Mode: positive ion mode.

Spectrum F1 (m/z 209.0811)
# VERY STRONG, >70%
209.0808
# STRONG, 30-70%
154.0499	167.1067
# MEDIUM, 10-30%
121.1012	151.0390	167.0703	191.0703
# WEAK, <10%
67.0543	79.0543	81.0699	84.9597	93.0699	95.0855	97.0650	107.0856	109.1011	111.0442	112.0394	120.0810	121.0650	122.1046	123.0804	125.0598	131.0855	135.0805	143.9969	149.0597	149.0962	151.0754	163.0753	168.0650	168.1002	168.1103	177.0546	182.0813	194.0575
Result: C11H13O4+; most likely C11H12O4 as [M+H]+. No structure assigned. Observed at 405 s.
Fragment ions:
  67.0543 C5H7+ (loss of C6H6O4)
  79.0543 C6H7+ (loss of C5H6O4)
  81.0699 C6H9+ (loss of C5H4O4)
  93.0699 C7H9+ (loss of C4H4O4)
  95.0855 C7H11+ (loss of C4H2O4)
  97.0650 C6H9O+ (loss of C5H4O3)
  107.0856 C8H11+ (loss of C3H2O4)
  109.1011 C8H13+ (loss of C3O4)
  111.0442 C6H7O2+ (loss of C5H6O2)
  121.0650 C8H9O+ (loss of C3H4O3)
  123.0804 C8H11O+ (loss of C3H2O3)
  125.0598 C7H9O2+ (loss of C4H4O2)
  131.0855 C10H11+ (loss of CH2O4)
  135.0805 C9H11O+ (loss of C2H2O3)
  149.0597 C9H9O2+ (loss of C2H4O2)
  151.0390 C8H7O3+ (loss of C3H6O)
  151.0754 C9H11O2+ (loss of C2H2O2)
  163.0753 C10H11O2+ (loss of CH2O2)
  167.0703 C9H11O3+ (loss of C2H2O)
  177.0546 C10H9O3+ (loss of CH4O)
  191.0703 C11H11O3+ (loss of H2O)
  194.0575 C10H10O4+•
  209.0808 C11H13O4+ precursor

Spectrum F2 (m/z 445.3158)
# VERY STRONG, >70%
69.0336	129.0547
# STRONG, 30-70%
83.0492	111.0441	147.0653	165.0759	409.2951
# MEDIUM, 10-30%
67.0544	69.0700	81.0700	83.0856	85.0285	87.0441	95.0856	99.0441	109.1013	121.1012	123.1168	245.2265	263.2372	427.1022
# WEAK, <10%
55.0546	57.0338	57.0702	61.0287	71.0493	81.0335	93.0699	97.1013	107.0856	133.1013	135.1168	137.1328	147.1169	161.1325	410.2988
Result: A weak lead: FA 18:2 ester of mannitol, C24H44O7, [M+H]+. Observed at 405 s.
Fragment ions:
  55.0546 C4H7+
  57.0338 C3H5O+
  57.0702 C4H9+
  61.0287 C2H5O2+
  67.0544 C5H7+
  69.0336 C4H5O+
  69.0700 C5H9+
  71.0493 C4H7O+
  81.0335 C5H5O+
  81.0700 C6H9+
  83.0492 C5H7O+
  83.0856 C6H11+
  85.0285 C4H5O2+
  87.0441 C4H7O2+
  93.0699 C7H9+
  95.0856 C7H11+
  97.1013 C7H13+
  99.0441 C5H7O2+
  107.0856 C8H11+
  109.1013 C8H13+
  111.0441 C6H7O2+
  123.1168 C9H15+
  129.0547 C6H9O3+
  133.1013 C10H13+
  135.1168 C10H15+
  137.1328 C10H17+
  147.0653 C6H11O4+
  147.1169 C11H15+
  161.1325 C12H17+
  165.0759 C6H13O5+
  263.2372 C18H31O+ (loss of C6H14O6)
  409.2951 C24H41O5+ (loss of 2 H2O)

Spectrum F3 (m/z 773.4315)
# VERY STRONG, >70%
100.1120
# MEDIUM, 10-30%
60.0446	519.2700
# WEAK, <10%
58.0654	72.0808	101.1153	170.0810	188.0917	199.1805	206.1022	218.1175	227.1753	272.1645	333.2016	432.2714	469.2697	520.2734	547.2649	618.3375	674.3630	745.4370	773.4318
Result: Low-mass fragments fit 100.1120 C6H14N+, 72.0808 C4H10N+, 60.0446 C2H6NO+. Observed at 406 s.

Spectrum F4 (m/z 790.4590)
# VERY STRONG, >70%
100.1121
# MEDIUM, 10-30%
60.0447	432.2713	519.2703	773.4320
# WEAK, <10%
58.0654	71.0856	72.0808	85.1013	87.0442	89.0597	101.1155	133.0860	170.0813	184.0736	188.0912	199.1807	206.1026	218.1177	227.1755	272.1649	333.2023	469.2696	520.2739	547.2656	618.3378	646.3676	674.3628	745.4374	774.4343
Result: Precursor loses NH3 to 773.4320. Low-mass fragments fit 100.1121 C6H14N+, 89.0597 C4H9O2+, 72.0808 C4H10N+, 60.0447 C2H6NO+. Observed at 407 s.

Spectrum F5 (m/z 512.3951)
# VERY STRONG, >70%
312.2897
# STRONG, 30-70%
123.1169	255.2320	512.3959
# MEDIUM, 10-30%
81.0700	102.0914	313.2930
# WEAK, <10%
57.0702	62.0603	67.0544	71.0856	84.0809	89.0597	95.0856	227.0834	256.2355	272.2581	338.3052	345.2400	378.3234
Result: C29H54NO6+; most likely C29H53NO6 as [M+H]+. No structure assigned. Observed at 407 s.
Possible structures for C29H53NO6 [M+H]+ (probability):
  CCCCCCCCCCCCCC(=O)OCCN1C(C)(C)CC(OC(=O)CCC(=O)O)CC1(C)C (in silico) (0.17)
  not listed (0.83)
Fragment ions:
  81.0700 C6H9+
  84.0809 C5H10N+
  102.0914 C5H12NO+
  123.1169 C9H15+
  255.2320 C16H31O2+
  312.2897 C19H38NO2+
  338.3052 C21H40NO2+ (loss of C8H14O4)
  512.3959 C29H54NO6+ precursor

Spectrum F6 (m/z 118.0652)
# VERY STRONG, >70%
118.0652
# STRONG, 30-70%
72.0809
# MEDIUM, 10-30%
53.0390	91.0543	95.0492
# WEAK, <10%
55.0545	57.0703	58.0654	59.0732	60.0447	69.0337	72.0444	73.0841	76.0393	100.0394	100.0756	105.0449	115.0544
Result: Tentative composition C8H8N+. Observed at 407 s.

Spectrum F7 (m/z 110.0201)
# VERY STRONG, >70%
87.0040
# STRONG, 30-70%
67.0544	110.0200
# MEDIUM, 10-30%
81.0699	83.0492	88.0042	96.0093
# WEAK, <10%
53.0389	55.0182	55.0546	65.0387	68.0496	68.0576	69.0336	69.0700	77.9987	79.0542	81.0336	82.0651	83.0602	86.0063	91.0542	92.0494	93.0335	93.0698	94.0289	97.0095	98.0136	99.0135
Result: Low-mass fragments fit 65.0387 C5H5+. Observed at 408 s.

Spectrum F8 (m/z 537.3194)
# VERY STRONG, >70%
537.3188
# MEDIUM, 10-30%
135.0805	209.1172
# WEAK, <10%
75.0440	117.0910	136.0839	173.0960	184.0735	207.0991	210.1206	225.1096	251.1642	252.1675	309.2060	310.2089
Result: Low-mass fragments fit 135.0805 C9H11O+, 117.0910 C6H13O2+, 75.0440 C3H7O2+. Observed at 409 s.

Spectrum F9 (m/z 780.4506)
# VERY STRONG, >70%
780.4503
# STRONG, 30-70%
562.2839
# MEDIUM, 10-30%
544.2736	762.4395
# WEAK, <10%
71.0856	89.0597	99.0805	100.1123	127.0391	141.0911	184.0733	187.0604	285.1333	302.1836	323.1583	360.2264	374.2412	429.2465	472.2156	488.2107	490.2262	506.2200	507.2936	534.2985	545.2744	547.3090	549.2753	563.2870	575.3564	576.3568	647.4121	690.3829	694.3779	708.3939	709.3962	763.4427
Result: C40H63N5NaO9+; most likely C40H63N5O9 as [M+Na]+. No structure assigned. Likely class: Peptidomimetics. This ion alone may not settle the call. Observed at 410 s.
Fragment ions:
  71.0856 C5H11+
  99.0805 C6H11O+
  100.1123 C6H14N+
  127.0391 C6H7O3+
  141.0911 C8H13O2+
  184.0733 C10H11NNaO+
  187.0604 C8H11O5+
  285.1333 C14H21O6+
  302.1836 C15H25N3NaO2+
  323.1583 C14H24N2NaO5+
  360.2264 C18H31N3NaO3+
  374.2412 C19H33N3NaO3+
  472.2156 C21H31N5NaO6+
  488.2107 C21H31N5NaO7+
  490.2262 C21H33N5NaO7+
  544.2736 C25H39N5NaO7+
  547.3090 C26H44N4NaO7+
  562.2839 C25H41N5NaO8+
  647.4121 C35H60NaO9+ (loss of C5H3N5)
  690.3829 C36H53N5NaO7+ (loss of C4H10O2)
  694.3779 C35H53N5NaO8+ (loss of C5H10O)
  708.3939 C36H55N5NaO8+ (loss of C4H8O)
  762.4395 C40H61N5NaO8+ (loss of H2O)
  780.4503 C40H63N5NaO9+ precursor

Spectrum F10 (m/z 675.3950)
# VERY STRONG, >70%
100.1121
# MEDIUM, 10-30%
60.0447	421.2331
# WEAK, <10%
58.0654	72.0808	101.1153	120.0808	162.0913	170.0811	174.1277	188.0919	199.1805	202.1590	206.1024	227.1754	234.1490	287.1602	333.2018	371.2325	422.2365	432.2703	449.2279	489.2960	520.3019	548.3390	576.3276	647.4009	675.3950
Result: Tentative composition C35H55N4O9+. This ion alone may not settle the call. Observed at 410 s.
Fragment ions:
  60.0447 C2H6NO+
  72.0808 C4H10N+
  100.1121 C6H14N+
  174.1277 C12H16N+
  199.1805 C11H23N2O+
  206.1024 C8H16NO5+
  227.1754 C12H23N2O2+
  333.2018 C15H29N2O6+
  371.2325 C22H31N2O3+
  421.2331 C22H33N2O6+
  432.2703 C20H38N3O7+
  449.2279 C23H33N2O7+
  576.3276 C30H46N3O8+ (loss of C5H9NO)
  647.4009 C34H55N4O8+ (loss of CO)
  675.3950 C35H55N4O9+ precursor

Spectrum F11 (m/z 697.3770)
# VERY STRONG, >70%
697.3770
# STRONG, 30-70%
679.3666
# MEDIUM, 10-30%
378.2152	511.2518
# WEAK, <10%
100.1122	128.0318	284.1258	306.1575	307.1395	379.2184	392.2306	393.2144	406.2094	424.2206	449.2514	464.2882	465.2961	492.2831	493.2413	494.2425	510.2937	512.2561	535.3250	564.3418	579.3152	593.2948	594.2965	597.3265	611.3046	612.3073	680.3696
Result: C35H54N4NaO9+; most likely C35H54N4O9 as [M+Na]+. No structure assigned. This ion alone may not settle the call. Observed at 410 s.
Fragment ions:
  100.1122 C6H14N+
  378.2152 C21H29N3NaO2+
  406.2094 C22H29N3NaO3+
  424.2206 C22H31N3NaO4+
  464.2882 C26H39N3NaO3+
  465.2961 C25H41N2O6+
  511.2518 C25H36N4NaO6+ (loss of C10H18O3)
  579.3152 C30H44N4NaO6+ (loss of C5H10O3)
  593.2948 C30H42N4NaO7+ (loss of C5H12O2)
  597.3265 C30H46N4NaO7+ (loss of C5H8O2)
  611.3046 C30H44N4NaO8+ (loss of C5H10O)
  679.3666 C35H52N4NaO8+ (loss of H2O)
  697.3770 C35H54N4NaO9+ precursor

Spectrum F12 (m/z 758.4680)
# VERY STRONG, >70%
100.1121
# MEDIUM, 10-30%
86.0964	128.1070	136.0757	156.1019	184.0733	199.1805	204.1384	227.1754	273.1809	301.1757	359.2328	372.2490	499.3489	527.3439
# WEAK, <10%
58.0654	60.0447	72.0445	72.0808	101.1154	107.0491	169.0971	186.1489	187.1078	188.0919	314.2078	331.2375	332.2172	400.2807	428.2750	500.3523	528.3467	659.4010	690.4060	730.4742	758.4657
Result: Tentative composition C40H64N5O9+. This ion alone may not settle the call. Observed at 411 s.
Fragment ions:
  60.0447 C2H6NO+
  72.0808 C4H10N+
  86.0964 C5H12N+
  100.1121 C6H14N+
  107.0491 C7H7O+
  128.1070 C7H14NO+
  136.0757 C8H10NO+
  156.1019 C8H14NO2+
  169.0971 C8H13N2O2+
  184.0733 C9H12O4+•
  199.1805 C11H23N2O+
  204.1384 C13H18NO+
  227.1754 C12H23N2O2+
  273.1809 C13H25N2O4+
  301.1757 C14H25N2O5+
  332.2172 C15H30N3O5+
  359.2328 C21H31N2O3+
  372.2490 C18H34N3O5+
  400.2807 C20H38N3O5+
  428.2750 C21H38N3O6+
  499.3489 C25H47N4O6+
  527.3439 C26H47N4O7+
  659.4010 C35H55N4O8+ (loss of C5H9NO)
  758.4657 C40H64N5O9+ precursor

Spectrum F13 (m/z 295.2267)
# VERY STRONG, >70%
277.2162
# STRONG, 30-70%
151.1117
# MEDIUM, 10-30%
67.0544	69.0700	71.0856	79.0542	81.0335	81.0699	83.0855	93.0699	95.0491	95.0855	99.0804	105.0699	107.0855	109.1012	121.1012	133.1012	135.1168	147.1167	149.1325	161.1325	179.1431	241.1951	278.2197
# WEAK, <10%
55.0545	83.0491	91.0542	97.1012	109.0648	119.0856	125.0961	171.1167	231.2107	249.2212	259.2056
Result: A weak lead: FA 18:3;O, C18H30O3, [M+H]+. Observed at 413 s.
Fragment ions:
  55.0545 C4H7+
  67.0544 C5H7+
  69.0700 C5H9+
  71.0856 C5H11+
  79.0542 C6H7+
  81.0335 C5H5O+
  81.0699 C6H9+
  83.0491 C5H7O+
  83.0855 C6H11+
  91.0542 C7H7+
  93.0699 C7H9+
  95.0491 C6H7O+
  95.0855 C7H11+
  97.1012 C7H13+ (loss of C11H18O3)
  99.0804 C6H11O+ (loss of C12H20O2)
  105.0699 C8H9+ (loss of C10H22O3)
  107.0855 C8H11+ (loss of C10H20O3)
  109.0648 C7H9O+ (loss of C11H22O2)
  109.1012 C8H13+ (loss of C10H18O3)
  119.0856 C9H11+ (loss of C9H20O3)
  125.0961 C8H13O+ (loss of C10H18O2)
  133.1012 C10H13+ (loss of C8H18O3)
  135.1168 C10H15+ (loss of C8H16O3)
  147.1167 C11H15+ (loss of C7H16O3)
  149.1325 C11H17+ (loss of C7H14O3)
  151.1117 C10H15O+ (loss of C8H16O2)
  161.1325 C12H17+ (loss of C6H14O3)
  179.1431 C12H19O+ (loss of C6H12O2)
  231.2107 C17H27+ (loss of CH2O2 + H2O)
  241.1951 C18H25+ (loss of 3 H2O)
  249.2212 C17H29O+ (loss of CH2O2)
  259.2056 C18H27O+ (loss of 2 H2O)
  277.2162 C18H29O2+ (loss of H2O)

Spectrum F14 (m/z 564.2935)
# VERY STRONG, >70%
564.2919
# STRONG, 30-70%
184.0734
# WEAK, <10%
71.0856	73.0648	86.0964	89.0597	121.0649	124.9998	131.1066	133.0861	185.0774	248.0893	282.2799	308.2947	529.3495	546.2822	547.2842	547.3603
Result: Precursor loses H2O to 546.2822. Candidate ion formulas, none certain: C31H43NNaO7+ (82% of fragment height). Top candidate: [M+Na]+ of C31H43NO7. Under C31H43NNaO7+: assigned ions: 546.2822 C31H41NNaO6+, 248.0893 C11H15NNaO4+, 184.0734 C10H11NNaO+, 86.0964 C5H12N+, 73.0648 C4H9O+. Observed at 415 s.

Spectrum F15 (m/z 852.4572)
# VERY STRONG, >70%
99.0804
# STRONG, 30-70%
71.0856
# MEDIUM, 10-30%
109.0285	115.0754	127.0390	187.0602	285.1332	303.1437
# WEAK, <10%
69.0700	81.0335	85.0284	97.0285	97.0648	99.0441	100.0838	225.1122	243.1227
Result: Tentative composition C40H70NO18+. This ion alone may not settle the call. Observed at 416 s.
Fragment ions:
  69.0700 C5H9+
  71.0856 C5H11+
  81.0335 C5H5O+
  85.0284 C4H5O2+
  97.0285 C5H5O2+
  97.0648 C6H9O+
  99.0804 C6H11O+
  109.0285 C6H5O2+
  115.0754 C6H11O2+
  127.0390 C6H7O3+
  187.0602 C8H11O5+
  243.1227 C12H19O5+
  285.1332 C14H21O6+
  303.1437 C14H23O7+

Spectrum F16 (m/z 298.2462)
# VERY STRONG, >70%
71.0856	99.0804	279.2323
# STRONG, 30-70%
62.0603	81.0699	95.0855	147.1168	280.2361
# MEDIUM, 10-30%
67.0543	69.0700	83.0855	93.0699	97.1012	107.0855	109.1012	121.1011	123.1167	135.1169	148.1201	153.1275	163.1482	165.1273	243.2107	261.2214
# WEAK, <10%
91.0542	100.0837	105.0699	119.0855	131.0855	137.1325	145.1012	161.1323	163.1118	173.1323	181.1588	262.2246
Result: Tentative composition C18H33O3+. What was isolated is the M+1 isotope of that ion. Observed at 417 s.

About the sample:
Source: Alternaria
Mass spectrometer: Q Exactive
Extract: ethyl acetate
Time: 3 weeks
Method: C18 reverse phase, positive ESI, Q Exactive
Material: fungal culture extract
Dataset: Chemical and Genetic Fungal Diversity
